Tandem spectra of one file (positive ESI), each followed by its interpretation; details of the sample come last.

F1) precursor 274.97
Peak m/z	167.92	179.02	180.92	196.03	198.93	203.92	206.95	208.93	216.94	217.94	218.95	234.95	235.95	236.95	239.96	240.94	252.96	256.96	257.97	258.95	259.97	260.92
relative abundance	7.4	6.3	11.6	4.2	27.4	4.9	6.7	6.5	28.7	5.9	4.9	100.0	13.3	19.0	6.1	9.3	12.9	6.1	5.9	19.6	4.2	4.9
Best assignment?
Likely inorganic or metal-containing ion. Eluted at 1.7 min.

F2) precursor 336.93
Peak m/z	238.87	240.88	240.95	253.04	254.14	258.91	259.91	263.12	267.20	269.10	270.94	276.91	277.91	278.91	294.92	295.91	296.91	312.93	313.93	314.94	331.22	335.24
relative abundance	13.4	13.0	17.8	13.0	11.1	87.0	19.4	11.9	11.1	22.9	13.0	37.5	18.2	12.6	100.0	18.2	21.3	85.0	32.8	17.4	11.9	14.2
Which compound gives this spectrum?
Likely inorganic or metal-containing ion. Eluted at 3.1 min.

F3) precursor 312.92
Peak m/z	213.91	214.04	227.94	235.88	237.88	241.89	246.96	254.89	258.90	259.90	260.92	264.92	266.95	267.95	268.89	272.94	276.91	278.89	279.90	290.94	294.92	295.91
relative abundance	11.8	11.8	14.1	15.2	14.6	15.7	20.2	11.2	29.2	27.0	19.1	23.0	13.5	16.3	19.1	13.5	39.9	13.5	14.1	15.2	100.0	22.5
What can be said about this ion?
Likely inorganic or metal-containing ion. Eluted at 12.8 min.

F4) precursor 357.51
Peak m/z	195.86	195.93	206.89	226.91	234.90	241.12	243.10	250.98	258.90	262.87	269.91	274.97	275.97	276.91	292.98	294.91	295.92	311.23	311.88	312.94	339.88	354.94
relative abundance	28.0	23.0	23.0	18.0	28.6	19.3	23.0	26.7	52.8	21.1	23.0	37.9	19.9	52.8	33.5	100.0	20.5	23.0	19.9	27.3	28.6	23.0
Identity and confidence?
Likely inorganic or metal-containing ion. Eluted at 3.2 min.

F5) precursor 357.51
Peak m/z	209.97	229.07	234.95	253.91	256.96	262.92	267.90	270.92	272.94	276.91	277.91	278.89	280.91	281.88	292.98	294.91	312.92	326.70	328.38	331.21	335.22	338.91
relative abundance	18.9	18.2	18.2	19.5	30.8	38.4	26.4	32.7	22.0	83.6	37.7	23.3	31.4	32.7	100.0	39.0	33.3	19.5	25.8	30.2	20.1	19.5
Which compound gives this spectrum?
Likely inorganic or metal-containing ion. Eluted at 1.6 min.

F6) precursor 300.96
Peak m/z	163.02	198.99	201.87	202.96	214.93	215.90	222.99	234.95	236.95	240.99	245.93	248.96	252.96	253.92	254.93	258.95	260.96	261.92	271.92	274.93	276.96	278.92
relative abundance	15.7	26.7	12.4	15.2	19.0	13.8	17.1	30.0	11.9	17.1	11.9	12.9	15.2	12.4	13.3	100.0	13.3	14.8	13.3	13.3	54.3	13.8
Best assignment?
Likely inorganic or metal-containing ion. Eluted at 12.5 min.

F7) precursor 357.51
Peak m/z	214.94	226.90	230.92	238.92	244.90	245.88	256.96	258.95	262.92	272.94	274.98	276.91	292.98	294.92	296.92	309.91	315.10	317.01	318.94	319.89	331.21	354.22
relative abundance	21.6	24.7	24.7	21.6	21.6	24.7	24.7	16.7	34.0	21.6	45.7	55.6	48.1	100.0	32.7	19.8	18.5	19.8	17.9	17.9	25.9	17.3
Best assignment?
Likely inorganic or metal-containing ion. Eluted at 2.0 min.

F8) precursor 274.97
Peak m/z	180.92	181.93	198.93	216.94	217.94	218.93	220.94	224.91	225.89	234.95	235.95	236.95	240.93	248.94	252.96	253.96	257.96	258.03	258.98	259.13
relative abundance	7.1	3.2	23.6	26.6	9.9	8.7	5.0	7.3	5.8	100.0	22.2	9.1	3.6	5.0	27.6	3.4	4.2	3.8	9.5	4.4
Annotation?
Likely inorganic or metal-containing ion. Eluted at 2.9 min.

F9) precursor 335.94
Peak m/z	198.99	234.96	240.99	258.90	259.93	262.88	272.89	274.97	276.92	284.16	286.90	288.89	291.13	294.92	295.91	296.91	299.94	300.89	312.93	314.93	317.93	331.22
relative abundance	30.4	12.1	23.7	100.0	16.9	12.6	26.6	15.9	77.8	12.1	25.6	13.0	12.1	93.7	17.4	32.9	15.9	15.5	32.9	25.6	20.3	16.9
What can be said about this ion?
Likely inorganic or metal-containing ion. Eluted at 2.5 min.

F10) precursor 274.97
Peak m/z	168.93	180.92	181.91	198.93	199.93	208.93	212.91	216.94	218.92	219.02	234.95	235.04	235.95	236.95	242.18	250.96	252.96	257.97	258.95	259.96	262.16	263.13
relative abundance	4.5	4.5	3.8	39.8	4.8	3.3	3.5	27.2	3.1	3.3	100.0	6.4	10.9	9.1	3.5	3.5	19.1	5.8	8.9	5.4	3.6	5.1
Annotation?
Likely inorganic or metal-containing ion. Eluted at 2.1 min.

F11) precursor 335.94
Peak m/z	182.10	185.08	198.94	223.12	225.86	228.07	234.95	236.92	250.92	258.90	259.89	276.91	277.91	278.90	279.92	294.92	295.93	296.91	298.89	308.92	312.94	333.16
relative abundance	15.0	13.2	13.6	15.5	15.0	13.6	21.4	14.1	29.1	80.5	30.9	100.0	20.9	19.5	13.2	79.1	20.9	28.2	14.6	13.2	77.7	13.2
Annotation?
Likely inorganic or metal-containing ion. Eluted at 2.9 min.

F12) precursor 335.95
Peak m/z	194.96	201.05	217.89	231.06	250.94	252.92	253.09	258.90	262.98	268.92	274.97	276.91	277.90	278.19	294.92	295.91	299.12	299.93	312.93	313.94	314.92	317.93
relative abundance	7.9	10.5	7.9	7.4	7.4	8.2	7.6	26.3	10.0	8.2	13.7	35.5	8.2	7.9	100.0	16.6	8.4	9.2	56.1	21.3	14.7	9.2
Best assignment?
Likely inorganic or metal-containing ion. Eluted at 2.6 min.

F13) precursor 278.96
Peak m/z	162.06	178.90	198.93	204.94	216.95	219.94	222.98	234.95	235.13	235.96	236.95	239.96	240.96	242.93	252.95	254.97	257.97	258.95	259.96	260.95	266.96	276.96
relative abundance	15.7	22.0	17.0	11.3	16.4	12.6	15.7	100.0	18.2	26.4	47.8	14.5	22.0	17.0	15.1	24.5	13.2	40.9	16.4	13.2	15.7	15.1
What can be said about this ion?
Likely inorganic or metal-containing ion. Eluted at 2.1 min.

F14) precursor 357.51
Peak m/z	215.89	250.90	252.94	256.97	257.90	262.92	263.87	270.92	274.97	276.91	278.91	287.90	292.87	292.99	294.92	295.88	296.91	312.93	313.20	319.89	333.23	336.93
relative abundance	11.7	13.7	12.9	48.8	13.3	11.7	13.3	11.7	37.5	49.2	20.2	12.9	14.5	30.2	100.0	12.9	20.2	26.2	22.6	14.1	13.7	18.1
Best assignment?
Likely inorganic or metal-containing ion. Eluted at 12.9 min.

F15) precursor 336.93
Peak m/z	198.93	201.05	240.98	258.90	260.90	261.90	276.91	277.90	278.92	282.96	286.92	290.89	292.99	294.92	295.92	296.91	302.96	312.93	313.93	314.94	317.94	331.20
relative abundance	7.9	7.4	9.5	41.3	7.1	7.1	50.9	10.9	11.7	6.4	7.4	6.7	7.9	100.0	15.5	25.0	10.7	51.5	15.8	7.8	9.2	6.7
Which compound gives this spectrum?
Likely inorganic or metal-containing ion. Eluted at 12.5 min.

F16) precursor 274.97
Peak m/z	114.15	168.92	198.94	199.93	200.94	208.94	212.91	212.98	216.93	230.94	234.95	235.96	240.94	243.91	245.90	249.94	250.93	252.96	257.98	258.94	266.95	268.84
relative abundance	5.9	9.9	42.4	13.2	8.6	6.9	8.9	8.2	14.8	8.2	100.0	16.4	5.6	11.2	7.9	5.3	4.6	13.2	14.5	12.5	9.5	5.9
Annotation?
Likely inorganic or metal-containing ion. Eluted at 3.9 min.

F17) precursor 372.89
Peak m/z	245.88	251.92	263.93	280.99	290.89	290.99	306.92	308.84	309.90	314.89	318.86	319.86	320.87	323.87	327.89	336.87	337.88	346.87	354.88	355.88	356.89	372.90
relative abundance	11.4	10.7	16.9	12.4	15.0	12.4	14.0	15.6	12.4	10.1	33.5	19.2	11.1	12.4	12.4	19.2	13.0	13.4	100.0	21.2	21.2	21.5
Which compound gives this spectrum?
Likely inorganic or metal-containing ion. Eluted at 12.7 min.

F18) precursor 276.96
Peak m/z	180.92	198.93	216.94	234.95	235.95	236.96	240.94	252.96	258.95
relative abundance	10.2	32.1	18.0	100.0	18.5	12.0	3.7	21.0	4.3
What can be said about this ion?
Likely inorganic or metal-containing ion. Eluted at 12.5 min.

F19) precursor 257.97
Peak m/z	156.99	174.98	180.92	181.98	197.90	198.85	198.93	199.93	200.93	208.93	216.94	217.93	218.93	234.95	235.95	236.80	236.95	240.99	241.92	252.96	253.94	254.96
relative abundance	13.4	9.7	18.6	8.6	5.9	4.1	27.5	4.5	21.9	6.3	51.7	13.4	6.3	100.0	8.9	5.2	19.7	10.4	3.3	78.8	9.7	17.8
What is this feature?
Likely inorganic or metal-containing ion. Eluted at 12.5 min.

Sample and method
Sample origin: Cyanobacteria
Acquired on: microTOF LC
Preparation in this study: Crude extracts and 75% and 100% MeOH fractions after C8 chromatography; analysed by LC-MS on a microTOF LC instrument.
Method: microTOF LC
Setting: freshwater
Material: culture extract
Data set: Freshwater Cyanobacteria Crudes and Fractions University of Hawaii at Manoa
